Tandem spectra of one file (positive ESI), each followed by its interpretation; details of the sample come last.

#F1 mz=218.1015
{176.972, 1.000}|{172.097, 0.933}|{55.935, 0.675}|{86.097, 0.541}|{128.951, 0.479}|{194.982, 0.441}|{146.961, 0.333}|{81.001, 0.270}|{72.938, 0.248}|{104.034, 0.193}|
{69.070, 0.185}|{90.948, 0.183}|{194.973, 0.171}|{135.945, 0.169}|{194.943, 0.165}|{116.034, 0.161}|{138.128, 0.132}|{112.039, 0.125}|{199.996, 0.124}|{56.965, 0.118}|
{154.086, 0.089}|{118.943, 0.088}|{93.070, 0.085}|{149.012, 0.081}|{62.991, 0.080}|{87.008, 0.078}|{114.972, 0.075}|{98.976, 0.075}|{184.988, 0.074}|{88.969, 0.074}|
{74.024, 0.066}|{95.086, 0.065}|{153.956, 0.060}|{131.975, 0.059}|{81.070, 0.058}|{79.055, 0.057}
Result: Likely formula C9H15NO5 ([M+H]+, ion C9H16NO5+). Much of the strong signal is not assigned to this ion. It comes off at 6.9 min.

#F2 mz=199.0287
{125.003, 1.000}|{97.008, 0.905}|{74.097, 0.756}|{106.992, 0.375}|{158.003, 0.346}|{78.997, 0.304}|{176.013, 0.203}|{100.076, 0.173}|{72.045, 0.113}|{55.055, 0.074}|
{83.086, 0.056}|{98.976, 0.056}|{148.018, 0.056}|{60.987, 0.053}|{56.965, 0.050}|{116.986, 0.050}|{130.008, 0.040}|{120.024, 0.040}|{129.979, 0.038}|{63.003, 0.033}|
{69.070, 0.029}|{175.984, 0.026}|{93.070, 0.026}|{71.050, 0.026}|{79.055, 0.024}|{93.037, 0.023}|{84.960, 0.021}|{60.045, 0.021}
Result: Low-mass fragments fit 72.045 C3H6NO+, 55.055 C4H7+. No confident formula. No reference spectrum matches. It comes off at 6.9 min.

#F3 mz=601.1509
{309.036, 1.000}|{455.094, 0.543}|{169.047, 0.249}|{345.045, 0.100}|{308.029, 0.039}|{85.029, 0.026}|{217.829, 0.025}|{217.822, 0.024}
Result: Ion formula C27H30NaO14+; adduct and structure open. It comes off at 6.9 min.

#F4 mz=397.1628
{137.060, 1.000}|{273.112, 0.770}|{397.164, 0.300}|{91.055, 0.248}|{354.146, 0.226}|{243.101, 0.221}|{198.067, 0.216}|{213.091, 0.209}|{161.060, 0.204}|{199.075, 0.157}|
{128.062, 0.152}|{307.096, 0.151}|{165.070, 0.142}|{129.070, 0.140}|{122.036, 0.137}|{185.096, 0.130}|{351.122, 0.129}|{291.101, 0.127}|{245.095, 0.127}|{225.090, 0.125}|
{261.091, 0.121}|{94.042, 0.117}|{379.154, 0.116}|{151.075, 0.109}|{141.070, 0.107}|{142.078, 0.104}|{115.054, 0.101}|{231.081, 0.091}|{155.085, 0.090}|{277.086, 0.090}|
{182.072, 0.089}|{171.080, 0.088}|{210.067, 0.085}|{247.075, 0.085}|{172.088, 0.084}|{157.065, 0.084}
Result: Ion formula probably C23H25O6+. Confidence 0.60. It comes off at 7.0 min.
Annotated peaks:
  91.055 C7H7+
  94.042 C6H6O+•
  115.054 C9H7+
  122.036 C7H6O2+•
  128.062 C10H8+•
  129.070 C10H9+
  137.060 C8H9O2+
  141.070 C11H9+
  142.078 C11H10+•
  151.075 C9H11O2+
  155.085 C12H11+
  157.065 C11H9O+
  161.060 C10H9O2+
  165.070 C13H9+
  171.080 C12H11O+
  185.096 C13H13O+
  198.067 C13H10O2+•
  199.075 C13H11O2+
  213.091 C14H13O2+
  231.081 C17H11O+
  243.101 C15H15O3+
  261.091 C18H13O2+
  277.086 C18H13O3+
  307.096 C19H15O4+
  354.146 C21H22O5+•
  379.154 C23H23O5+
  397.164 C23H25O6+ (precursor)

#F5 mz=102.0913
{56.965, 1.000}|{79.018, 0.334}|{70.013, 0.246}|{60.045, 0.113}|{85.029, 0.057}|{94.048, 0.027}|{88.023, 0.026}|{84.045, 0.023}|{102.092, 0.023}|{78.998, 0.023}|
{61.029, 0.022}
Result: Ion formula probably C5H12NO+. Another ion of the same compound would help confirm this. Much of the strong signal is not assigned to this ion. It comes off at 7.0 min.

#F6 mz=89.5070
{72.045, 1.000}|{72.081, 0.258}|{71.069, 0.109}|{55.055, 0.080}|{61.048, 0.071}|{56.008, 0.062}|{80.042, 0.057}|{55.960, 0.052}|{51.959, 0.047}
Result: No confident formula. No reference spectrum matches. It comes off at 7.0 min.

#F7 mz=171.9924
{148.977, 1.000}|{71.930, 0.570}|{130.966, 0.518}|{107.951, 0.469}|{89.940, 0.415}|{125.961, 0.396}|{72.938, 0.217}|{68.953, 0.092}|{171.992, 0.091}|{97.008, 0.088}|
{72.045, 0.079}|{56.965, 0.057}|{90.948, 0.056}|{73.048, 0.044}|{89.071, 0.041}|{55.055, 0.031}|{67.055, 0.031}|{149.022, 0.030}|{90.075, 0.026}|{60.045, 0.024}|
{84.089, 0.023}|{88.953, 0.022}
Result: Likely inorganic or metal-containing ion. Confidence 0.80. It comes off at 7.0 min.

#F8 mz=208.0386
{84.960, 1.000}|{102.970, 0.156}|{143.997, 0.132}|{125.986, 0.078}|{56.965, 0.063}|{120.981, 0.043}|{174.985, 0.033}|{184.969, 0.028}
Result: Likely inorganic or metal-containing ion. Confidence 0.80. It comes off at 7.0 min.

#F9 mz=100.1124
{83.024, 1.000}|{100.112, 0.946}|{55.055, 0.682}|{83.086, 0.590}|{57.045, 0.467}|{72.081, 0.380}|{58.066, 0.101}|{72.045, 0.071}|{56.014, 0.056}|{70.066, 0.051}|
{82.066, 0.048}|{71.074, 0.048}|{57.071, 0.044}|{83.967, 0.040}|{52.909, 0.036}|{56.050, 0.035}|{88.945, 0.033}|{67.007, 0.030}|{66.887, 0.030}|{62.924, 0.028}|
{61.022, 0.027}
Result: Neutral losses: NH3 to 83.086, C2H4 to 72.081, C3H6 to 58.066, C2H7N to 55.055. Low-mass fragments fit 83.086 C6H11+, 72.081 C4H10N+, 70.066 C4H8N+, 58.066 C3H8N+, 55.055 C4H7+. No confident formula. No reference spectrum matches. It comes off at 7.0 min.

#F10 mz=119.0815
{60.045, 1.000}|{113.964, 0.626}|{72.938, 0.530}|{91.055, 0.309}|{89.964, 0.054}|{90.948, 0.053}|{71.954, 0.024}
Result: Ion formula probably C4H11N2O2+. Much of the strong signal is not assigned to this ion. It comes off at 7.1 min.

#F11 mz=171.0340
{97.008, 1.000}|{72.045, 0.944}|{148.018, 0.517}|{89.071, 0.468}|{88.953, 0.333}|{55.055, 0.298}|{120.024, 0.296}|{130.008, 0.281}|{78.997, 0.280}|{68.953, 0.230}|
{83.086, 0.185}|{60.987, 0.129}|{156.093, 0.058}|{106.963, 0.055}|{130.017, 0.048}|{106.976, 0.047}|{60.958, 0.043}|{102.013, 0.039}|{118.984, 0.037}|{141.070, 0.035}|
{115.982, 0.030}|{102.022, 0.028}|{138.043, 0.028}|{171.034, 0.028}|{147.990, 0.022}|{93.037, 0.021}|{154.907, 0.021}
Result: Low-mass fragments fit 55.055 C4H7+. No confident formula. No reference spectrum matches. It comes off at 7.1 min.

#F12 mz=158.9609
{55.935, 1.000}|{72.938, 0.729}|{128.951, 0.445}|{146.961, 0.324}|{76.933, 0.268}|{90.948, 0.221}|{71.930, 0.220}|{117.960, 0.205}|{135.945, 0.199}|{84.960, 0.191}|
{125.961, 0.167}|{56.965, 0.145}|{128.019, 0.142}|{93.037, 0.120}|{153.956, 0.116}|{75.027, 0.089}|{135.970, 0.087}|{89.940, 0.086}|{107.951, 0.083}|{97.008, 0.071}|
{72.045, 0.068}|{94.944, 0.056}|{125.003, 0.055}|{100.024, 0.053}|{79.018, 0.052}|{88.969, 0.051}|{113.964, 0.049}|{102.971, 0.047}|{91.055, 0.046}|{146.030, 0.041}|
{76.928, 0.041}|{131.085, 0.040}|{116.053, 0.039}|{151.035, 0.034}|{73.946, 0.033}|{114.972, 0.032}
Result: Likely inorganic or metal-containing ion. Confidence 0.80. It comes off at 7.1 min.

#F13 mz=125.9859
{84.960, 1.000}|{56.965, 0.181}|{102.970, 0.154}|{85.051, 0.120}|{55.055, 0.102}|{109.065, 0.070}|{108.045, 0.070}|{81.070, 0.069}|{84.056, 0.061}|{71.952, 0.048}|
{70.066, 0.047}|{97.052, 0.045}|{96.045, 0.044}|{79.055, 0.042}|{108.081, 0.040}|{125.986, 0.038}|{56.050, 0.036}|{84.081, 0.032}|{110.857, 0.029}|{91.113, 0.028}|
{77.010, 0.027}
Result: Likely calcium adduct ion: CaC3H4NO2+. Confidence 0.65. It comes off at 7.1 min.

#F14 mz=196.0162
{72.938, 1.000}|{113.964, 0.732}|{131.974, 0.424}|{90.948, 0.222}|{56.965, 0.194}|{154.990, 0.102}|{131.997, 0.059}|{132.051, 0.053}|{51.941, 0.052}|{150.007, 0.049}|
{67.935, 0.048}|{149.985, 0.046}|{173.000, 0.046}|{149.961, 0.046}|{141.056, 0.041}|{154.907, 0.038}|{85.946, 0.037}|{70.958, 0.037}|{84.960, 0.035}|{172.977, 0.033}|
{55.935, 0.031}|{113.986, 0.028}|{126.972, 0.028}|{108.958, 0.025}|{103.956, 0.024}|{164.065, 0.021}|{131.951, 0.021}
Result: Likely inorganic or metal-containing ion. Confidence 0.80. It comes off at 7.1 min.

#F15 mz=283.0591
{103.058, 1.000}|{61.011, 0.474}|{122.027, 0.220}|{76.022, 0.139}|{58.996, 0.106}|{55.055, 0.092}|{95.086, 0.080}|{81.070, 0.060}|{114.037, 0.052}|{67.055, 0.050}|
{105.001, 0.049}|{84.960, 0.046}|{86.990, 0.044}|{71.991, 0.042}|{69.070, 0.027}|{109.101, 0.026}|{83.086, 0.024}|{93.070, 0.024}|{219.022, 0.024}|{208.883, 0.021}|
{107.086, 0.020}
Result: Low-mass fragments fit 95.086 C7H11+, 81.070 C6H9+, 67.055 C5H7+, 55.055 C4H7+. Candidate ion formulas, none certain: C8H15N2O7S+ 0.13. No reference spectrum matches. It comes off at 7.1 min.

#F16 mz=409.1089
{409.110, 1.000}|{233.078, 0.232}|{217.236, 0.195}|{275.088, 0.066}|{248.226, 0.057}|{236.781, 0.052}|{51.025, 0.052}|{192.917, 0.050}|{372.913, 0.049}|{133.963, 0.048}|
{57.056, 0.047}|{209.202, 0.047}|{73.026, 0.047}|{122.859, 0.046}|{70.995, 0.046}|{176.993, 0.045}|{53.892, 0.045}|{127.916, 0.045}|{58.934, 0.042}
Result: Ion formula probably C17H22NaO10+. This scan alone may not settle the call. It comes off at 7.1 min.

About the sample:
Species: Arabidopsis thaliana
Acquired on: Q Exactive
Genotype: wild type (Col)
Time: 1 h after wounding
Method: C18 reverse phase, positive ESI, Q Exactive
Extract: methanol-water (1:1)
Setting: ambient light
Material: leaves
Treatment: wounding
Dataset: Athaliana WT mutant 0-6h positive mode
Accession: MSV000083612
